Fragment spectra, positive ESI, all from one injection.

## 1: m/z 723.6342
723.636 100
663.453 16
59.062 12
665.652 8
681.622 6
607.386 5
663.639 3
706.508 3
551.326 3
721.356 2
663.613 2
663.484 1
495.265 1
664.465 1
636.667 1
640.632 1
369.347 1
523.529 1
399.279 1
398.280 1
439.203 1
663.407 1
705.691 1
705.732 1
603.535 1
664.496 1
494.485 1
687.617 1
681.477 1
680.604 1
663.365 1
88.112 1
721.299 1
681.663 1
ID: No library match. Formula: undetermined. Losses from the precursor: C2H2O to 681.622, C2H4O2 to 663.613. tR 9.2 min.

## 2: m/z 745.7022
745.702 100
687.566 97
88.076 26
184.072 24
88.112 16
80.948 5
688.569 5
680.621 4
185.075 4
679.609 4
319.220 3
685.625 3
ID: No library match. Formula: undetermined. Fragments with one fitting formula: 88.112 C5H14N+, 88.076 C4H10NO+. tR 9.2 min.

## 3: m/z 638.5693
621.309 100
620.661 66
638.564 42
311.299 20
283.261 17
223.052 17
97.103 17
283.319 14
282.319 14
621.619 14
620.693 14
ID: Best ion formula, uncertain: C39H76NO5+. tR 9.3 min.

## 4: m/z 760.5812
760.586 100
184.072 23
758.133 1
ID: C42H83NO8P+; most likely C42H82NO8P as [M+H]+. No structure assigned. Likely class: Glycerophospholipids. tR 9.6 min.
Peak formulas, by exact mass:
- 184.072: C5H15NO4P+
- 760.586: C42H83NO8P+ precursor

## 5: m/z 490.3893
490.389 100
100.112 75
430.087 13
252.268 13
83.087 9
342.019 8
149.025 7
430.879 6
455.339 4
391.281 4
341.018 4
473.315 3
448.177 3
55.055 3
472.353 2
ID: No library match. Formula candidates: C30H52NO4+, score 0.37. Fragments with one fitting formula: 100.112 C6H14N+. tR 9.7 min.

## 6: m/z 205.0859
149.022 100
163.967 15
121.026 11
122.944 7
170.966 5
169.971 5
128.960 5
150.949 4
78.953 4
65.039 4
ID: Likely Monobutyl phthalate, CCCCOC(=O)c1ccccc1C(=O)O or a close isomer (C12H14O4, [M+H-H2O]+). Likely class: Benzene and substituted derivatives. tR 9.9 min.
Structure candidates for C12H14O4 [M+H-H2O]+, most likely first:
- 0.39 Monobutyl phthalate, CCCCOC(=O)c1ccccc1C(=O)O
- 0.61 none of these
Peak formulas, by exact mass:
- 149.022: C8H5O3+

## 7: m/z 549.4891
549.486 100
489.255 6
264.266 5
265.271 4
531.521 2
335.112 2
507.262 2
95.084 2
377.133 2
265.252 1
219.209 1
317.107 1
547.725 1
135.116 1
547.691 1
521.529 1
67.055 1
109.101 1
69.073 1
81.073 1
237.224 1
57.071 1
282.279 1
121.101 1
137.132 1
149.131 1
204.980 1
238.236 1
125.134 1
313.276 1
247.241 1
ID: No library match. Formula: undetermined. Fragments with one fitting formula: 137.132 C10H17+, 135.116 C10H15+, 121.101 C9H13+, 109.101 C8H13+, 67.055 C5H7+. tR 9.9 min.

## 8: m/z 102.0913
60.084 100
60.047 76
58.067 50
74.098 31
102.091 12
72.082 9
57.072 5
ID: Best ion formula, uncertain: C5H12NO+. tR 10.0 min.

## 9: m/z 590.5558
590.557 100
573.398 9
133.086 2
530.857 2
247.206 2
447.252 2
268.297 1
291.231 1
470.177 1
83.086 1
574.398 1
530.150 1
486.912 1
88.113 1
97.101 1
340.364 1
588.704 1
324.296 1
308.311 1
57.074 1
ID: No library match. Formula: undetermined. Fragments with one fitting formula: 97.101 C7H13+, 88.113 C5H14N+, 83.086 C6H11+. tR 11.0 min.

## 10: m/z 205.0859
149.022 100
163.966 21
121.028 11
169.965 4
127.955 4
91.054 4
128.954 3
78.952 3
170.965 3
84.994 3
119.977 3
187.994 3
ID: Likely Monobutyl phthalate, CCCCOC(=O)c1ccccc1C(=O)O or a close isomer (C12H14O4, [M+H-H2O]+). Likely class: Benzene and substituted derivatives. tR 11.3 min.
Structure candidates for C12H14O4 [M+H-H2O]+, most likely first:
- 0.39 Monobutyl phthalate, CCCCOC(=O)c1ccccc1C(=O)O
- 0.61 none of these
Peak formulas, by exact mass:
- 121.028: C7H5O2+
- 149.022: C8H5O3+

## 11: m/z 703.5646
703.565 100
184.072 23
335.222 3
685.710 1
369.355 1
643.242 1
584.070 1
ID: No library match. Formula candidates: C47H75O4+, score 0.11. tR 11.5 min.

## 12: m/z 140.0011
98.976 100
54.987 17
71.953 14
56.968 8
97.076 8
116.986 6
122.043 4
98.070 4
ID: Likely inorganic or metal-containing ion. tR 11.7 min.

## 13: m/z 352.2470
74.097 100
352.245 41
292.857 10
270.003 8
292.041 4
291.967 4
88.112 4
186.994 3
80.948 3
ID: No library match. Formula candidates: C20H34NO4+, score 0.11. Fragments with one fitting formula: 74.097 C4H12N+. tR 11.9 min.

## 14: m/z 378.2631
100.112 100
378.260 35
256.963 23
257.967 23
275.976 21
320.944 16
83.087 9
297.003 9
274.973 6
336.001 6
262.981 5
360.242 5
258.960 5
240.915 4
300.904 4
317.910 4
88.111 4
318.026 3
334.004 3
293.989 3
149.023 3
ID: C22H36NO4+; most likely C22H35NO4 as [M+H]+. No structure assigned. Likely class: Benzene and substituted derivatives. tR 12.2 min.
Structure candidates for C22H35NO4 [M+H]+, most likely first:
- 0.16 CCCCCCCCOC(=O)c1ccccc1C(=O)OCCN(CC)CC
- 0.84 none of these
Peak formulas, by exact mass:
- 83.087: C6H11+
- 100.112: C6H14N+
- 378.260: C22H36NO4+ precursor

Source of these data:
Organism or sample type: Ovis aries
Run details: treatment: gestational BPA; material: plasma; dose: medium
Study: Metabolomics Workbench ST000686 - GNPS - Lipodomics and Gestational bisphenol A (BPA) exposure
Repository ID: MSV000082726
